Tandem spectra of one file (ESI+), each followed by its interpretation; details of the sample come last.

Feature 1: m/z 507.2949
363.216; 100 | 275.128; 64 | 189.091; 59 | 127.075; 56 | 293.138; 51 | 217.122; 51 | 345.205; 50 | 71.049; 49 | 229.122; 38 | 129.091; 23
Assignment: Tentative composition C28H43O8+. It comes off at 4.4 min.
Annotated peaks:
  71.049 = C4H7O+
  127.075 = C7H11O2+
  129.091 = C7H13O2+
  189.091 = C12H13O2+
  217.122 = C14H17O2+
  229.122 = C15H17O2+
  275.128 = C16H19O4+
  293.138 = C16H21O5+
  345.205 = C21H29O4+
  363.216 = C21H31O5+

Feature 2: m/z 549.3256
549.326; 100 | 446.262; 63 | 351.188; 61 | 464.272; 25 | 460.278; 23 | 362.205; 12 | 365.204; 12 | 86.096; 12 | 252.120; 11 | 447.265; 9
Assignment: Tentative composition C26H46N4NaO7+. It comes off at 4.4 min.
Annotated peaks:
  86.096 = C5H12N+
  252.120 = C11H19NNaO4+
  351.188 = C16H28N2NaO5+
  362.205 = C17H29N3NaO4+
  365.204 = C17H30N2NaO5+
  446.262 = C22H37N3NaO5+
  460.278 = C23H39N3NaO5+
  464.272 = C22H39N3NaO6+
  549.326 = C26H46N4NaO7+ precursor

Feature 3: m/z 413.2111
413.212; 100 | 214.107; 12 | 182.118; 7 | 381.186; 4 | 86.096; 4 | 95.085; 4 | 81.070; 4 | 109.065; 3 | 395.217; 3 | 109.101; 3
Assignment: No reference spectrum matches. Formula: undetermined. Precursor loses CH4O to 381.186. Small ions: 109.101 C8H13+, 109.065 C7H9O+, 95.085 C7H11+, 86.096 C5H12N+, 81.070 C6H9+. Often a marker: 86.096 (leucine or isoleucine immonium); isomers are possible. It comes off at 4.4 min.

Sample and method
Source: Alternaria
Instrument: Q Exactive
Preparation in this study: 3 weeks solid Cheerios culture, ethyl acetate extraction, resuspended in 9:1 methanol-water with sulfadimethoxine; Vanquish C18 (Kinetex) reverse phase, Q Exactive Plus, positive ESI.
Time: 3 weeks
Method: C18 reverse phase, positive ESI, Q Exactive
Material: fungal culture extract
Extract: ethyl acetate
Study: Chemical and Genetic Fungal Diversity
